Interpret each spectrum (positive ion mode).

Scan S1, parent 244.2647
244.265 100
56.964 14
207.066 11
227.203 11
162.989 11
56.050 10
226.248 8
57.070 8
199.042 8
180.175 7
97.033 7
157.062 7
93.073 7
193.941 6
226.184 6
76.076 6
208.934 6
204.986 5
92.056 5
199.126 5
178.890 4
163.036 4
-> Best ion formula, uncertain: C15H34NO+. tR 13.9 min.

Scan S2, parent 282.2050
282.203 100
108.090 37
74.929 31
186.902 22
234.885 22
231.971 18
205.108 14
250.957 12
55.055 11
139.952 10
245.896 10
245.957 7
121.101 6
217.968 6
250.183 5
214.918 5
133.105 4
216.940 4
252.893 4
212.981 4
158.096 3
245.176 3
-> Formula: undetermined. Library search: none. tR 14.0 min.

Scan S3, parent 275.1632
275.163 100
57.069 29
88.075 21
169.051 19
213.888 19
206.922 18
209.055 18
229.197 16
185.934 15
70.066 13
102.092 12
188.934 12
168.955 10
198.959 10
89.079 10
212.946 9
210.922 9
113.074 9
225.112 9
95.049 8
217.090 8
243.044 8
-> Formula: undetermined. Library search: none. tR 14.3 min.

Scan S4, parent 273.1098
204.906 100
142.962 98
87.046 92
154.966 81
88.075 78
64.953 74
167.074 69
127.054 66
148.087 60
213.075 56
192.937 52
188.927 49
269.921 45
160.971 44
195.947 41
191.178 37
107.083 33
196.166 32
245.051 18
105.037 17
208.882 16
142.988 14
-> Formula: undetermined. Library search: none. tR 14.4 min.

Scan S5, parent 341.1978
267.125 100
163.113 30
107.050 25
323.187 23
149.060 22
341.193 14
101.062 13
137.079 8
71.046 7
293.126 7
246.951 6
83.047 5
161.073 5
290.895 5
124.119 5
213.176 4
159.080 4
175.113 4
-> Ranked ion formulas (unconfirmed): C19H25N4O2+, score 0.16. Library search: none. tR 14.5 min.

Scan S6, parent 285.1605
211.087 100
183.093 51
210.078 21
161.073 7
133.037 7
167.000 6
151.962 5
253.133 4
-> C17H21N2O2+; most likely C17H20N2O2 as [M+H]+. No structure assigned. This scan alone may not settle the call. tR 14.6 min.
Assigned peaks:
  210.078 = C13H10N2O+•
  211.087 = C13H11N2O+
  253.133 = C16H17N2O+

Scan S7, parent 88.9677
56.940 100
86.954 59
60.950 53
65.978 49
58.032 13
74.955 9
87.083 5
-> Likely inorganic or metal-containing ion. tR 14.7 min.

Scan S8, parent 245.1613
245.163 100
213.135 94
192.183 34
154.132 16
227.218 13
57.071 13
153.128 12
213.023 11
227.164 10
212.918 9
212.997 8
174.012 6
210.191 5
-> Precursor loses CH4O to 213.135. Formula: undetermined. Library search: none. tR 14.9 min.

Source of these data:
Sample origin: Mus musculus
MS platform: 6545 Q-TOF LC/MS
Material: bronchoalveolar lavage fluid
Health: ARDS
Treatment: ARDS, engineered EVs (IL4)
Latitude and longitude as deposited: 40.00 N, 83.02 W
Extract: chloroform-methanol-water (1:3:1)
Dataset: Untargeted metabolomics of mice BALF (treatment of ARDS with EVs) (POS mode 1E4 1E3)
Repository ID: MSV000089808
